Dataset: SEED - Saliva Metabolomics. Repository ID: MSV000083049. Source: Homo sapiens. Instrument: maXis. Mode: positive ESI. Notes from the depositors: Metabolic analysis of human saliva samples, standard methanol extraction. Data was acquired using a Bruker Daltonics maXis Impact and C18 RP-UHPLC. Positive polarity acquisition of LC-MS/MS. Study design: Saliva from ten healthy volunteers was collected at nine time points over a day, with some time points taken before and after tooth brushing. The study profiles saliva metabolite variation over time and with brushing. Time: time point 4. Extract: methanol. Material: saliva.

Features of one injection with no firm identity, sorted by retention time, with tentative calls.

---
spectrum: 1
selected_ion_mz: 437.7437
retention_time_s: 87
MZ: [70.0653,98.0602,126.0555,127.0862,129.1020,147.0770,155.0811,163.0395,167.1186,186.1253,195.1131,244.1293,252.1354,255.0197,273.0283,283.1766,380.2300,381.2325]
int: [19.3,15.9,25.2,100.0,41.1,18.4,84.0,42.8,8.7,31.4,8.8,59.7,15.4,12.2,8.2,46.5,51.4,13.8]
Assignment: Low-mass fragments fit 167.1186 C9H15N2O+, 126.0555 C6H8NO2+, 98.0602 C5H8NO+, 70.0653 C4H8N+. No confident formula. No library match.

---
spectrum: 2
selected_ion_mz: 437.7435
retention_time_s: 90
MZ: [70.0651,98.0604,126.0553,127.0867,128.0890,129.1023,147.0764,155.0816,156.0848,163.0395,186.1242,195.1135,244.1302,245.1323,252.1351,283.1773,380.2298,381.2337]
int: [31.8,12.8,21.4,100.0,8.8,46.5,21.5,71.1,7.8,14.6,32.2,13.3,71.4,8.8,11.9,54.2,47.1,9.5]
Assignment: Low-mass fragments fit 147.0764 C5H11N2O3+, 126.0553 C6H8NO2+, 98.0604 C5H8NO+, 70.0651 C4H8N+. No confident formula. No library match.

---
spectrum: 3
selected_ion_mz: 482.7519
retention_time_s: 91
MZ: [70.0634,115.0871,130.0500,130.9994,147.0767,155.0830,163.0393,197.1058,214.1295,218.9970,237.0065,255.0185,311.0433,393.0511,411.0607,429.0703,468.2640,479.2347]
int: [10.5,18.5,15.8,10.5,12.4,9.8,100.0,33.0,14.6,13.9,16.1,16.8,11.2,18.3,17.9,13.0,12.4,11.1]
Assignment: Low-mass fragments fit 130.0500 C5H8NO3+, 115.0871 C5H11N2O+. No confident formula. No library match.

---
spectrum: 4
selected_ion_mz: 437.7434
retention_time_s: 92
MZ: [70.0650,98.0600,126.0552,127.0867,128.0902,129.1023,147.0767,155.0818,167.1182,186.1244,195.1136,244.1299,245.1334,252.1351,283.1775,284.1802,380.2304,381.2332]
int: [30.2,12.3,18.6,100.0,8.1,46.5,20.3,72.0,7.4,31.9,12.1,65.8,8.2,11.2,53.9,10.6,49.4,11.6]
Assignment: Low-mass fragments fit 167.1182 C9H15N2O+, 126.0552 C6H8NO2+, 70.0650 C4H8N+. No confident formula. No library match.

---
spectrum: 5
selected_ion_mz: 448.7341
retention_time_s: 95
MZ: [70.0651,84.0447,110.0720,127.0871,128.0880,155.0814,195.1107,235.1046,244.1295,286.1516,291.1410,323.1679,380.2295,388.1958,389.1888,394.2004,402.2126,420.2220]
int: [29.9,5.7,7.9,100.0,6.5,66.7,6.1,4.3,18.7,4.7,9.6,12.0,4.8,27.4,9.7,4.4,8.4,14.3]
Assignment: Low-mass fragments fit 127.0871 C6H11N2O+, 84.0447 C4H6NO+, 70.0651 C4H8N+. No confident formula. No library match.

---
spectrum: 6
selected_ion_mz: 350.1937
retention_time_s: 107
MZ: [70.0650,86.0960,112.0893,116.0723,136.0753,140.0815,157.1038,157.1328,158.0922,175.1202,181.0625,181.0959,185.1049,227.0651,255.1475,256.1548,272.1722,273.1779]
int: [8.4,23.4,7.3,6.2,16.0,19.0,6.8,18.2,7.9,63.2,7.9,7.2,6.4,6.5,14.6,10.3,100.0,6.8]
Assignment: Low-mass fragments fit 158.0922 C6H12N3O2+, 140.0815 C6H10N3O+, 86.0960 C5H12N+, 70.0650 C4H8N+. No confident formula. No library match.

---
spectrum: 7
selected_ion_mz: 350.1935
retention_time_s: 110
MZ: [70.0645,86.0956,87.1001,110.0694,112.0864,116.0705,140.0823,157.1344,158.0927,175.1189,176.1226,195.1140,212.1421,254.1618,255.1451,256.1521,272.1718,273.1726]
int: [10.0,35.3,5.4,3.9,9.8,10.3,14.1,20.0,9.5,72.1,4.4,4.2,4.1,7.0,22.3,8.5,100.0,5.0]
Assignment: Low-mass fragments fit 157.1344 C8H17N2O+, 116.0705 C5H10NO2+, 112.0864 C5H10N3+, 86.0956 C5H12N+, 70.0645 C4H8N+. No confident formula. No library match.

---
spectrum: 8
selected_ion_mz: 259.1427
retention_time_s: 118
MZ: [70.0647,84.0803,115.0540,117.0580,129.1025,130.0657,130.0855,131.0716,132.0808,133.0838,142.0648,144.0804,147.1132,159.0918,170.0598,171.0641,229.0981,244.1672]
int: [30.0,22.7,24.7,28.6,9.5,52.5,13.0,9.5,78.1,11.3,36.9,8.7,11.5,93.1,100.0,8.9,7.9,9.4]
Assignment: Low-mass fragments fit 159.0918 C10H11N2+, 144.0804 C10H10N+, 142.0648 C10H8N+, 132.0808 C9H10N+, 130.0657 C9H8N+, 129.1025 C6H13N2O+, 115.0540 C9H7+, 84.0803 C5H10N+, 70.0647 C4H8N+. No confident formula. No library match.

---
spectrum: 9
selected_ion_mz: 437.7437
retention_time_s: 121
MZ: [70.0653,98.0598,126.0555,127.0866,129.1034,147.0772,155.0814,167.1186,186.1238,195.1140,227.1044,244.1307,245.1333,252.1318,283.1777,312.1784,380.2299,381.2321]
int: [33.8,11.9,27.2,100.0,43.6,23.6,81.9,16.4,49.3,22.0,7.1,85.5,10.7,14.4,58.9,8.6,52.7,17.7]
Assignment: Low-mass fragments fit 167.1186 C9H15N2O+, 126.0555 C6H8NO2+, 70.0653 C4H8N+. No confident formula. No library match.

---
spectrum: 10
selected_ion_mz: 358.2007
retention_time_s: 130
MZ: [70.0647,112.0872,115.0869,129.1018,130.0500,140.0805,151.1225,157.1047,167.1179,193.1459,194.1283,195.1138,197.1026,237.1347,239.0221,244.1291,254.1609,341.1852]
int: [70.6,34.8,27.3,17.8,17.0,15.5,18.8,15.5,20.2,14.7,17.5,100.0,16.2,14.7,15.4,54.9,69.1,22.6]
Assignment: Low-mass fragments fit 151.1225 C9H15N2+, 130.0500 C5H8NO3+, 115.0869 C5H11N2O+, 70.0647 C4H8N+. No confident formula. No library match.

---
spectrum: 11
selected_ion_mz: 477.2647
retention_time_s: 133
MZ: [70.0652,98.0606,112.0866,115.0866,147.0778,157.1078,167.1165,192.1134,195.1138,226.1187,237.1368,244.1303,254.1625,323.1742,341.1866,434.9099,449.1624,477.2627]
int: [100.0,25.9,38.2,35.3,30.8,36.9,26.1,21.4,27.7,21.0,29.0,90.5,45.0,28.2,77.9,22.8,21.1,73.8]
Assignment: Low-mass fragments fit 157.1078 C6H13N4O+, 115.0866 C5H11N2O+, 112.0866 C5H10N3+, 98.0606 C5H8NO+, 70.0652 C4H8N+. No confident formula. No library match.

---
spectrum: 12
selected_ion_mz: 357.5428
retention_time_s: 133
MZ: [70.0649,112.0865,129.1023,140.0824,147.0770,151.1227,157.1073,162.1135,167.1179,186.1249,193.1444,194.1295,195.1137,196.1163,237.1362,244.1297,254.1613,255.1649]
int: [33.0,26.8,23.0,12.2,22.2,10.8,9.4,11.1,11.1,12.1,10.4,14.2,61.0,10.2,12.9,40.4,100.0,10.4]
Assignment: Low-mass fragments fit 151.1227 C9H15N2+, 112.0865 C5H10N3+, 70.0649 C4H8N+. No confident formula. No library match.

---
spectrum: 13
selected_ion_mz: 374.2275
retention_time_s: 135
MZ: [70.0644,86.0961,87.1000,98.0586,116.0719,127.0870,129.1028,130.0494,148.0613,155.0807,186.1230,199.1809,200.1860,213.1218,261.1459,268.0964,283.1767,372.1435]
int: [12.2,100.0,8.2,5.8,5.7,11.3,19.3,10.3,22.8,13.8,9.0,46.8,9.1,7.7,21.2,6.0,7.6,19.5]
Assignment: Low-mass fragments fit 130.0494 C5H8NO3+, 129.1028 C6H13N2O+, 127.0870 C6H11N2O+, 86.0961 C5H12N+, 70.0644 C4H8N+. No confident formula. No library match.

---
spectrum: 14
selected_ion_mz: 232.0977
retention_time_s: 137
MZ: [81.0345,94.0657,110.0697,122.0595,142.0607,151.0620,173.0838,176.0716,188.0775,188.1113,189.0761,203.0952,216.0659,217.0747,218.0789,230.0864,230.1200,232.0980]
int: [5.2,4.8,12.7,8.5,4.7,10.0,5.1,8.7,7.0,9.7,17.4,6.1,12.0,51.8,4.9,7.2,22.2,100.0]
label: [null,"C6H8N+",null,"C7H8NO+",null,"C8H9NO2+•",null,"C10H10NO2+",null,null,null,"C12H13NO2+•","C12H10NO3+","C12H11NO3+•",null,null,null,"C13H14NO3+ precursor"]
Assignment: Composition C13H14NO3+; not identified further. A better scan would help confirm this.

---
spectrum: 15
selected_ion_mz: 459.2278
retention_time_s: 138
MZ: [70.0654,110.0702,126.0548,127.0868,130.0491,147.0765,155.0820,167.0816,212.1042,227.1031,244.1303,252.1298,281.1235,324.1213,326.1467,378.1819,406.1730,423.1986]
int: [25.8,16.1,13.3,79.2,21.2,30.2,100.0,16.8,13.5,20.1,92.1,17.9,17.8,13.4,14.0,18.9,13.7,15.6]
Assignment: Low-mass fragments fit 147.0765 C5H11N2O3+, 130.0491 C5H8NO3+, 127.0868 C6H11N2O+, 70.0654 C4H8N+. No confident formula. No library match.

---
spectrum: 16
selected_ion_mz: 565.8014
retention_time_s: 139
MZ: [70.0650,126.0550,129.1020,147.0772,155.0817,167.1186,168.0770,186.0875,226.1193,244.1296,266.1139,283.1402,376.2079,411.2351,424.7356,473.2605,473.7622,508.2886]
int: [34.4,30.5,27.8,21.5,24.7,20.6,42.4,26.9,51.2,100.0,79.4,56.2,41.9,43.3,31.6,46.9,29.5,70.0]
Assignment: Low-mass fragments fit 167.1186 C9H15N2O+, 70.0650 C4H8N+. No confident formula. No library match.

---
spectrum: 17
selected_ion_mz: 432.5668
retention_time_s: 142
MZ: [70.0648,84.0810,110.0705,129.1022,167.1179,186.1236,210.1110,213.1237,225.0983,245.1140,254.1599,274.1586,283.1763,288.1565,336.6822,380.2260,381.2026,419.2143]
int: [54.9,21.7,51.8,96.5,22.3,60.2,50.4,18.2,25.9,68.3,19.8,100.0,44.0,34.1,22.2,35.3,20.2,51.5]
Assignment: Low-mass fragments fit 110.0705 C5H8N3+, 84.0810 C5H10N+, 70.0648 C4H8N+. No confident formula. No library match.

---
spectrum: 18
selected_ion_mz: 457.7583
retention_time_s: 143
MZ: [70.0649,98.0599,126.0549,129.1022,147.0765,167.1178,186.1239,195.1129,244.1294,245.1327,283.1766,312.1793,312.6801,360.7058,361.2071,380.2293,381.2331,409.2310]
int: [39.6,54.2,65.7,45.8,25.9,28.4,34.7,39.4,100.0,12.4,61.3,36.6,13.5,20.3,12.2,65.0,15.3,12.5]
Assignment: Low-mass fragments fit 147.0765 C5H11N2O3+, 70.0649 C4H8N+. No confident formula. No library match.

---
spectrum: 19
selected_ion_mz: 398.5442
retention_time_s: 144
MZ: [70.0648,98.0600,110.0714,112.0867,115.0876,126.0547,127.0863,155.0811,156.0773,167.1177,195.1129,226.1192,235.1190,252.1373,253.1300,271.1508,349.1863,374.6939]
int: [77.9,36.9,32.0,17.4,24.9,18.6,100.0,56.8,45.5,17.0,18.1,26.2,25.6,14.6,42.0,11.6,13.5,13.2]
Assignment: Low-mass fragments fit 112.0867 C5H10N3+, 70.0648 C4H8N+. No confident formula. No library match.

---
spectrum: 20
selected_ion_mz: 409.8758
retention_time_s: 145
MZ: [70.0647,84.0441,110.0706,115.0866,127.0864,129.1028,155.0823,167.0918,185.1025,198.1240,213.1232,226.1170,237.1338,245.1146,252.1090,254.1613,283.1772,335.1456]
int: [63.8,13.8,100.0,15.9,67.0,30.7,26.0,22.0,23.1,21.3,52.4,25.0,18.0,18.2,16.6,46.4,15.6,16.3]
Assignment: Low-mass fragments fit 129.1028 C6H13N2O+, 115.0866 C5H11N2O+, 110.0706 C5H8N3+, 84.0441 C4H6NO+, 70.0647 C4H8N+. No confident formula. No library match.

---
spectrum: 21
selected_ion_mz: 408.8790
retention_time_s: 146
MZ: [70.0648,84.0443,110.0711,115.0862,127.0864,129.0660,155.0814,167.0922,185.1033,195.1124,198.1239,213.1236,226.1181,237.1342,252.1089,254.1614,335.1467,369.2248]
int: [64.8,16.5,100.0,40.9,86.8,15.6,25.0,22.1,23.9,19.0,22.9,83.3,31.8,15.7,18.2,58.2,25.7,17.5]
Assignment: Low-mass fragments fit 129.0660 C5H9N2O2+, 115.0862 C5H11N2O+, 110.0711 C5H8N3+, 84.0443 C4H6NO+, 70.0648 C4H8N+. No confident formula. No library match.

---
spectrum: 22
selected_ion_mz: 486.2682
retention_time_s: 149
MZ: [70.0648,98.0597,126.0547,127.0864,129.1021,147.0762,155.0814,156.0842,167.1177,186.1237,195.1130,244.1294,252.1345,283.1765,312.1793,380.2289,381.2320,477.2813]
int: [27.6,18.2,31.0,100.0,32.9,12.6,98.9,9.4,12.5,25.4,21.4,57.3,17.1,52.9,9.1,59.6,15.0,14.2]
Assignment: Low-mass fragments fit 147.0762 C5H11N2O3+, 70.0648 C4H8N+. No confident formula. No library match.

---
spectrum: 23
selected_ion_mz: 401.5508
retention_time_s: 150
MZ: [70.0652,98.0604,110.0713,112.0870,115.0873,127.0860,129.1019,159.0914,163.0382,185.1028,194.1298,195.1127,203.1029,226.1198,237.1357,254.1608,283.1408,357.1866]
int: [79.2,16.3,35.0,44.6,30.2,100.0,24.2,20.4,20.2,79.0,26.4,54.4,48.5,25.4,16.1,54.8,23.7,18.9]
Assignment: Low-mass fragments fit 159.0914 C10H11N2+, 115.0873 C5H11N2O+, 98.0604 C5H8NO+, 70.0652 C4H8N+. No confident formula. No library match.

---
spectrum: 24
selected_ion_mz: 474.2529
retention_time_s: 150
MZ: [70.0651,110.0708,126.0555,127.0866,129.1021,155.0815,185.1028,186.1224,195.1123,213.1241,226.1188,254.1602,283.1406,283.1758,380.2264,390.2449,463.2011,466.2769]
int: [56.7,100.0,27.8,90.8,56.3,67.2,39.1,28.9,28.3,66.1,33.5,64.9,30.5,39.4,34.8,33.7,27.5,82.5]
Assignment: Low-mass fragments fit 126.0555 C6H8NO2+, 110.0708 C5H8N3+, 70.0651 C4H8N+. No confident formula. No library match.

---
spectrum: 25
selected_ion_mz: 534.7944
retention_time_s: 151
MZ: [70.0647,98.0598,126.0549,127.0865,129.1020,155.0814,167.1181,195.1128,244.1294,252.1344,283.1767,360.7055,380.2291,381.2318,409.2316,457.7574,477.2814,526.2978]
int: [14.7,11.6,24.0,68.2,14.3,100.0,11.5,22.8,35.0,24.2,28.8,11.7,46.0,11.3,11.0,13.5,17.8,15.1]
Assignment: Low-mass fragments fit 70.0647 C4H8N+. No confident formula. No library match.
